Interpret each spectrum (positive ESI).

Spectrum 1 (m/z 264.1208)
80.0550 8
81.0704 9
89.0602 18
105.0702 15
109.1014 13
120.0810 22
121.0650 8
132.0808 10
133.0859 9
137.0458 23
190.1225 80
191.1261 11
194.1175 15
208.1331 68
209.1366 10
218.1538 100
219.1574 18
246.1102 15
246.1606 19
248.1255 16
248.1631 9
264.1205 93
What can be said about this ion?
C12H19NNaO4+; most likely C12H19NO4 as [M+Na]+. No structure assigned. Another ion of the same compound would help confirm this. Estimated probability 0.78. Retention time: 2.6 min.
Peaks: 81.0704: C6H9+; 89.0602: C4H9O2+; 105.0702: C8H9+; 109.1014: C8H13+; 120.0810: C8H10N+; 121.0650: C8H9O+; 132.0808: C9H10N+; 133.0859: C6H13O3+; 190.1225: C12H16NO+ (loss of H3NaO3); 194.1175: C11H16NO2+ (loss of CH3NaO2); 246.1102: C12H17NNaO3+ (loss of H2O); 264.1205: C12H19NNaO4+ precursor

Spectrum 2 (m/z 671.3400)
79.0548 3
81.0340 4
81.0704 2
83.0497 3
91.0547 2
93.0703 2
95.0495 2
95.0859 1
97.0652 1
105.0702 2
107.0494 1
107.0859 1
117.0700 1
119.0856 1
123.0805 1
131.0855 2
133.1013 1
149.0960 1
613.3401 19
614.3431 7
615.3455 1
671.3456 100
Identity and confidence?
Fragments with one fitting formula: 131.0855 C10H11+, 123.0805 C8H11O+, 119.0856 C9H11+, 117.0700 C9H9+, 107.0859 C8H11+, 107.0494 C7H7O+, 105.0702 C8H9+, 97.0652 C6H9O+, 95.0859 C7H11+, 95.0495 C6H7O+, 93.0703 C7H9+, 91.0547 C7H7+, 83.0497 C5H7O+, 81.0704 C6H9+, 81.0340 C5H5O+, 79.0548 C6H7+. Ranked ion formulas (unconfirmed): C35H52NaO11+ 0.26. Retention time: 2.6 min.

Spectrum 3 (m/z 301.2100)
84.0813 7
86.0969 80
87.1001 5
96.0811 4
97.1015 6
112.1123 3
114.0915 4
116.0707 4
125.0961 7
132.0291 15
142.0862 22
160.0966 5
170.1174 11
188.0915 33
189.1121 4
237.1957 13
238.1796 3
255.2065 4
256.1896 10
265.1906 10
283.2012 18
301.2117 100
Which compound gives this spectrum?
Ion formula probably C15H29N2O4+. Estimated probability 0.78. Retention time: 2.6 min.
Peaks: 84.0813: C5H10N+; 86.0969: C5H12N+; 96.0811: C6H10N+; 97.1015: C7H13+; 112.1123: C7H14N+; 114.0915: C6H12NO+; 116.0707: C5H10NO2+; 125.0961: C8H13O+; 132.0291: C4H6NO4+; 142.0862: C7H12NO2+; 160.0966: C7H14NO3+; 170.1174: C9H16NO2+; 188.0915: C8H14NO4+; 189.1121: C9H17O4+; 237.1957: C14H25N2O+ (loss of CH2O2 + H2O); 238.1796: C14H24NO2+ (loss of CH5NO2); 255.2065: C14H27N2O2+ (loss of CH2O2); 265.1906: C15H25N2O2+ (loss of 2 H2O); 283.2012: C15H27N2O3+ (loss of H2O); 301.2117: C15H29N2O4+ precursor

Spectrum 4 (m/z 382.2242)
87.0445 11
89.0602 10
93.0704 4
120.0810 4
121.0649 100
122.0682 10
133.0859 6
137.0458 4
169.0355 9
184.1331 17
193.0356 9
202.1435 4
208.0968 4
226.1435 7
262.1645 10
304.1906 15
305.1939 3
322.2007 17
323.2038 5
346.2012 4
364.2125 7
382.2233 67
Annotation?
Ion formula probably C20H32NO6+. Estimated probability 0.65. Retention time: 2.6 min.
Peaks: 87.0445: C4H7O2+; 89.0602: C4H9O2+; 93.0704: C7H9+; 121.0649: C8H9O+; 133.0859: C6H13O3+; 184.1331: C10H18NO2+; 202.1435: C10H20NO3+; 226.1435: C12H20NO3+; 262.1645: C12H24NO5+; 304.1906: C18H26NO3+ (loss of C2H6O3); 322.2007: C18H28NO4+ (loss of C2H4O2); 346.2012: C20H28NO4+ (loss of 2 H2O); 364.2125: C20H30NO5+ (loss of H2O); 382.2233: C20H32NO6+ precursor

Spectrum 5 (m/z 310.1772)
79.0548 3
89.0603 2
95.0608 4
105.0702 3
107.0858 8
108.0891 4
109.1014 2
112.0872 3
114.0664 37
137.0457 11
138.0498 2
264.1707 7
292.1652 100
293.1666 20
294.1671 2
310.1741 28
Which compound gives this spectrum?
Ranked ion formulas (unconfirmed): C15H24N3O4+ 0.54. Top candidate: [M+H]+ of C15H23N3O4. Under C15H24N3O4+: fragments: 292.1652 C15H22N3O3+, 264.1707 C14H22N3O2+, 114.0664 C4H8N3O+, 107.0858 C8H11+, 95.0608 C5H7N2+. Retention time: 2.6 min.

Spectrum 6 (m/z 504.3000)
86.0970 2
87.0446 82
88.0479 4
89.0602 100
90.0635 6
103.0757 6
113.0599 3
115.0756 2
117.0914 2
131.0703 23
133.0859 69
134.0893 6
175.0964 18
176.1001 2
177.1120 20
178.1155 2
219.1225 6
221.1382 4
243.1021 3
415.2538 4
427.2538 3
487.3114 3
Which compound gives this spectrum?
C21H46NO12+; most likely C21H42O12 as [M+NH4]+. No structure assigned. Estimated probability 0.90. Retention time: 2.6 min.
Peaks: 87.0446: C4H7O2+; 89.0602: C4H9O2+; 103.0757: C5H11O2+; 131.0703: C6H11O3+; 133.0859: C6H13O3+; 175.0964: C8H15O4+; 177.1120: C8H17O4+; 219.1225: C10H19O5+
Structure candidates for C21H42O12 [M+NH4]+, most likely first: O=C(O)CCOCCOCCOCCOCCOCCOCCOCCOCCOCCO: 0.13; COC(=O)COCCOCCOCCOCCOCCOCCOCCOCCOCCO: 0.12; not listed: 0.75

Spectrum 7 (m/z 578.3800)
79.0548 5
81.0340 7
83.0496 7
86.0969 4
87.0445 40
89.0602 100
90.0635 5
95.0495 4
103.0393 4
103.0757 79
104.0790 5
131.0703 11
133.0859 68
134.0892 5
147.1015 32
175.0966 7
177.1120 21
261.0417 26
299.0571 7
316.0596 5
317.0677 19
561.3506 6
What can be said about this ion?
Ranked ion formulas (unconfirmed): C31H52N3O7+ 0.56; C29H57NO8P+ 0.43. Under C31H52N3O7+: peaks explained: 175.0966 C8H15O4+, 147.1015 C7H15O3+, 131.0703 C6H11O3+, 103.0757 C5H11O2+, 103.0393 C4H7O3+, 95.0495 C6H7O+, 87.0445 C4H7O2+, 83.0496 C5H7O+, 81.0340 C5H5O+, 79.0548 C6H7+. Retention time: 2.7 min.

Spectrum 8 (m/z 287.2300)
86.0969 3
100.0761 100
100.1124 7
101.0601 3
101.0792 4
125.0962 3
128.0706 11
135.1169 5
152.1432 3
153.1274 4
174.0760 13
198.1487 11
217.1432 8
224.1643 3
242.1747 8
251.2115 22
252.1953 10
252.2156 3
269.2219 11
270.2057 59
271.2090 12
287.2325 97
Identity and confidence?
No confident match or formula. Retention time: 2.7 min.

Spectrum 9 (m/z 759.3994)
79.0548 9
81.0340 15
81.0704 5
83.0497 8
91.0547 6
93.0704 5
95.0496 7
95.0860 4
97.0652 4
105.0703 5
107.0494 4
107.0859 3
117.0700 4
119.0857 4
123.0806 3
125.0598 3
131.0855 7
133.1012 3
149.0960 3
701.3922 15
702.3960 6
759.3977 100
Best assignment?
Fragments with one fitting formula: 133.1012 C10H13+, 131.0855 C10H11+, 125.0598 C7H9O2+, 123.0806 C8H11O+, 119.0857 C9H11+, 117.0700 C9H9+, 107.0859 C8H11+, 107.0494 C7H7O+, 105.0703 C8H9+, 97.0652 C6H9O+, 95.0860 C7H11+, 95.0496 C6H7O+, 93.0704 C7H9+, 91.0547 C7H7+, 83.0497 C5H7O+, 81.0704 C6H9+, 81.0340 C5H5O+, 79.0548 C6H7+. Commonly read as 91.0547 (benzyl or tropylium), though other structures fit. Retention time: 2.7 min.

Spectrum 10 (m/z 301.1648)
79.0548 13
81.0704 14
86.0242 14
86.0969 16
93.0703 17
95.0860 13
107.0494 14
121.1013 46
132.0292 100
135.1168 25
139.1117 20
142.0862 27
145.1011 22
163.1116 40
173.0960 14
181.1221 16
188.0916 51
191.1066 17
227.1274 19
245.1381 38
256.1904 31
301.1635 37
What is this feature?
Losses from the precursor: C6H10O5 to 139.1117. Fragments with one fitting formula: 135.1168 C10H15+, 107.0494 C7H7O+, 95.0860 C7H11+, 93.0703 C7H9+, 86.0969 C5H12N+, 86.0242 C3H4NO2+, 81.0704 C6H9+, 79.0548 C6H7+. Commonly read as 86.0969 (leucine or isoleucine immonium), though other structures fit. Retention time: 2.7 min.

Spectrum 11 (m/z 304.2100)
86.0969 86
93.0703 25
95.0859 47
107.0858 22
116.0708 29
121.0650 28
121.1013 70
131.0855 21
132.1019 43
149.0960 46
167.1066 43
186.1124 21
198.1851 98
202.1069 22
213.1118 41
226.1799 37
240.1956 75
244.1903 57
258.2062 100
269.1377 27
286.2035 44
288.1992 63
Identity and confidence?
Losses from the precursor: CH2O2 to 258.2062, C2H4O2 to 244.1903, CH2O2 + H2O to 240.1956. Fragments with one fitting formula: 132.1019 C6H14NO2+, 131.0855 C10H11+, 107.0858 C8H11+, 95.0859 C7H11+, 93.0703 C7H9+, 86.0969 C5H12N+. Commonly read as 86.0969 (leucine or isoleucine immonium), though other structures fit. Retention time: 2.7 min.

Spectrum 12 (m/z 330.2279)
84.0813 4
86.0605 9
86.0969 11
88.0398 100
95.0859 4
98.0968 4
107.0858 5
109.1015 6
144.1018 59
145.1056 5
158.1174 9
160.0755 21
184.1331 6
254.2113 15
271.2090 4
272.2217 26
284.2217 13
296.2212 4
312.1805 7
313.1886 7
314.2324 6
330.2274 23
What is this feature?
C17H32NO5+; most likely C17H31NO5 as [M+H]+. No structure assigned. Estimated probability 0.84. Retention time: 2.8 min.
Peaks: 86.0605: C4H8NO+; 86.0969: C5H12N+; 88.0398: C3H6NO2+; 98.0968: C6H12N+; 107.0858: C8H11+; 109.1015: C8H13+; 144.1018: C7H14NO2+; 158.1174: C8H16NO2+; 160.0755: C10H10NO+; 184.1331: C10H18NO2+; 254.2113: C15H28NO2+ (loss of C2H4O3); 272.2217: C15H30NO3+ (loss of C2H2O2); 284.2217: C16H30NO3+ (loss of CH2O2); 330.2274: C17H32NO5+ precursor

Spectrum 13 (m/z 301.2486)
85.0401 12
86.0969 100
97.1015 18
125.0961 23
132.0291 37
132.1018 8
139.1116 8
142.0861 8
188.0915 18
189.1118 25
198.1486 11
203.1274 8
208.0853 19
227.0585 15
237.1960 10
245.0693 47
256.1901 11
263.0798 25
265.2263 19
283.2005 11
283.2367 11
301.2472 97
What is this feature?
Fragments with one fitting formula: 125.0961 C8H13O+, 97.1015 C7H13+, 86.0969 C5H12N+, 85.0401 C3H5N2O+. Commonly read as 86.0969 (leucine or isoleucine immonium), though other structures fit. Retention time: 2.8 min.

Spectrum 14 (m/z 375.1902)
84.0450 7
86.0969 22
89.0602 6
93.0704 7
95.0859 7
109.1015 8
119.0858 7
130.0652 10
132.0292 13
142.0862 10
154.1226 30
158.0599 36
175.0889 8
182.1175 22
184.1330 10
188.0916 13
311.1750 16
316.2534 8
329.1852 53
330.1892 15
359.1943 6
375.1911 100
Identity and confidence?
C20H27N2O5+; most likely C20H26N2O5 as [M+H]+. No structure assigned. Estimated probability 0.75. Retention time: 2.8 min.
Peaks: 84.0450: C4H6NO+; 86.0969: C5H12N+; 93.0704: C7H9+; 95.0859: C7H11+; 109.1015: C8H13+; 119.0858: C9H11+; 130.0652: C9H8N+; 132.0292: C4H6NO4+; 142.0862: C7H12NO2+; 154.1226: C9H16NO+; 158.0599: C10H8NO+; 182.1175: C10H16NO2+; 184.1330: C10H18NO2+; 188.0916: C8H14NO4+; 311.1750: C19H23N2O2+ (loss of CH2O2 + H2O); 329.1852: C19H25N2O3+ (loss of CH2O2); 375.1911: C20H27N2O5+ precursor

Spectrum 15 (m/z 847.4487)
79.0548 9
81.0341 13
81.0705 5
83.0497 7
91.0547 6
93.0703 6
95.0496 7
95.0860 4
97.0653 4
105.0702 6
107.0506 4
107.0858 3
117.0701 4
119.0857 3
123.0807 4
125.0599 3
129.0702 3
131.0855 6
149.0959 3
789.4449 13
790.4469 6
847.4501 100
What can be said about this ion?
Fragments with one fitting formula: 131.0855 C10H11+, 129.0702 C10H9+, 125.0599 C7H9O2+, 123.0807 C8H11O+, 119.0857 C9H11+, 117.0701 C9H9+, 107.0858 C8H11+, 105.0702 C8H9+, 97.0653 C6H9O+, 95.0860 C7H11+, 95.0496 C6H7O+, 93.0703 C7H9+, 91.0547 C7H7+, 83.0497 C5H7O+, 81.0705 C6H9+, 81.0341 C5H5O+, 79.0548 C6H7+. Commonly read as 91.0547 (benzyl or tropylium), though other structures fit. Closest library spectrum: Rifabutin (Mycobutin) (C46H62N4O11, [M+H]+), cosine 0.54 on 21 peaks; too weak to name it. Retention time: 2.8 min.

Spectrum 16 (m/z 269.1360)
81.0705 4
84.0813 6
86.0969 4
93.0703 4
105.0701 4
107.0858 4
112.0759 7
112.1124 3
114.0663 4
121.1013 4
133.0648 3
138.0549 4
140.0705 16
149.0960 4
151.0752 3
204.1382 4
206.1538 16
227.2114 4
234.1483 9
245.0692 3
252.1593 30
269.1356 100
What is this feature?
Fragments with one fitting formula: 114.0663 C4H8N3O+, 112.1124 C7H14N+, 112.0759 C6H10NO+, 107.0858 C8H11+, 105.0701 C8H9+, 93.0703 C7H9+, 86.0969 C5H12N+, 84.0813 C5H10N+, 81.0705 C6H9+. Commonly read as 84.0813 (lysine or pipecolate immonium), though other structures fit. Retention time: 2.8 min.

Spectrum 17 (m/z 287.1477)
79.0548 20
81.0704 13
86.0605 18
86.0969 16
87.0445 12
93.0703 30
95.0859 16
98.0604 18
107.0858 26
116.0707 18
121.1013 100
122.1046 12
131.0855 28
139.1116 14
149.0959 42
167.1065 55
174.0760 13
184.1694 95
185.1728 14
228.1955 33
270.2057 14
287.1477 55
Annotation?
Losses from the precursor: C6H12O6 to 107.0858. Fragments with one fitting formula: 131.0855 C10H11+, 116.0707 C5H10NO2+, 107.0858 C8H11+, 98.0604 C5H8NO+, 95.0859 C7H11+, 93.0703 C7H9+, 87.0445 C4H7O2+, 86.0969 C5H12N+, 86.0605 C4H8NO+, 81.0704 C6H9+, 79.0548 C6H7+. Commonly read as 86.0969 (leucine or isoleucine immonium), though other structures fit. Retention time: 2.8 min.

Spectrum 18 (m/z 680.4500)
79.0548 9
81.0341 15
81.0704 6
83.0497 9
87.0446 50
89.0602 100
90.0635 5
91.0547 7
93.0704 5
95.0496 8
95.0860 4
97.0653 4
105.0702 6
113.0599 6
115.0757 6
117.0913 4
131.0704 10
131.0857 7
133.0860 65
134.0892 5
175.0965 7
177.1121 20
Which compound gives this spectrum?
Ranked ion formulas (unconfirmed): C34H67NO10P+ 0.53. Under C34H67NO10P+: peaks explained: 175.0965 C8H15O4+, 131.0857 C10H11+, 131.0704 C6H11O3+, 117.0913 C6H13O2+, 115.0757 C6H11O2+, 113.0599 C6H9O2+, 105.0702 C8H9+, 97.0653 C6H9O+, 95.0860 C7H11+, 95.0496 C6H7O+, 93.0704 C7H9+, 91.0547 C7H7+, 87.0446 C4H7O2+, 83.0497 C5H7O+, 81.0704 C6H9+, 81.0341 C5H5O+, 79.0548 C6H7+. Retention time: 2.9 min.

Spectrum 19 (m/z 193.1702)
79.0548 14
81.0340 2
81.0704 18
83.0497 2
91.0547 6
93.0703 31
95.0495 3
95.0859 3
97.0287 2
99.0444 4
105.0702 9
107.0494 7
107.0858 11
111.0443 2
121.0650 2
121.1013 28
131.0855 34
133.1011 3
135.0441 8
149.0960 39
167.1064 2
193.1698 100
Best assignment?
Ion formula probably C12H21N2+. Estimated probability 0.61. Retention time: 2.9 min.
Peaks: 79.0548: C6H7+; 81.0704: C6H9+; 91.0547: C7H7+; 93.0703: C7H9+; 95.0859: C7H11+ (loss of C5H10N2); 105.0702: C8H9+ (loss of C4H12N2); 107.0858: C8H11+ (loss of C4H10N2); 133.1011: C10H13+ (loss of C2H8N2); 193.1698: C12H21N2+ precursor

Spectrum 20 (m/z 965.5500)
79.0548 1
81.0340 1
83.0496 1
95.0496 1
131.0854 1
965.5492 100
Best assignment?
[M+Na]+ of C42H86O22, probably OCCOCCOCCOCCOCCOCCOCCOCCOCCOCCOCCOCCOCCOCCOCCOCCOCCOCCOCCOCCOCCO. Another ion of the same compound would help confirm this. Estimated probability 0.72. Retention time: 2.9 min.
Peaks: 79.0548: C6H7+; 81.0340: C5H5O+; 83.0496: C5H7O+; 95.0496: C6H7O+; 131.0854: C10H11+; 965.5492: C42H86NaO22+ precursor

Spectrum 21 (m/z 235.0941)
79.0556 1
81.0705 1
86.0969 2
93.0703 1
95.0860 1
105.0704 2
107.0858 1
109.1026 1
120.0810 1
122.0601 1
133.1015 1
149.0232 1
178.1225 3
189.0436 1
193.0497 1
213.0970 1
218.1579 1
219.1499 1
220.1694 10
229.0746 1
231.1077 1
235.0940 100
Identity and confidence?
Fragments with one fitting formula: 133.1015 C10H13+, 107.0858 C8H11+, 105.0704 C8H9+, 95.0860 C7H11+, 93.0703 C7H9+, 86.0969 C5H12N+, 81.0705 C6H9+. Commonly read as 86.0969 (leucine or isoleucine immonium), though other structures fit. Retention time: 2.9 min.

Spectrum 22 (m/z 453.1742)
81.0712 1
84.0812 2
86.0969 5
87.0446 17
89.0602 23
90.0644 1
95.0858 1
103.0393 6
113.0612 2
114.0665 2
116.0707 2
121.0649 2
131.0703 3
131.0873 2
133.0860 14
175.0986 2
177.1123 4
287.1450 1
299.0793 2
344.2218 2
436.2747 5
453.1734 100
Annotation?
Fragments with one fitting formula: 133.0860 C6H13O3+, 131.0703 C6H11O3+, 121.0649 C8H9O+, 116.0707 C5H10NO2+, 114.0665 C4H8N3O+, 103.0393 C4H7O3+, 95.0858 C7H11+, 89.0602 C4H9O2+, 87.0446 C4H7O2+, 86.0969 C5H12N+, 84.0812 C5H10N+. Commonly read as 133.0860 (polyethylene glycol unit), 89.0602 (polyethylene glycol unit), 86.0969 (leucine or isoleucine immonium), though other structures fit. Retention time: 3.0 min.

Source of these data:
Organism: Homo sapiens
Acquired on: Q Exactive
Preparation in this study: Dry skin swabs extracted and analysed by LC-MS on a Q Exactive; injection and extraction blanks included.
Clinical group: post rupture
Time: 18 days since placement
Material: skin swab, left hip (dry swab)
Project: Swabs from Forensics Body Decomposition Project
Tags: Corpse, Swab, Decomposition
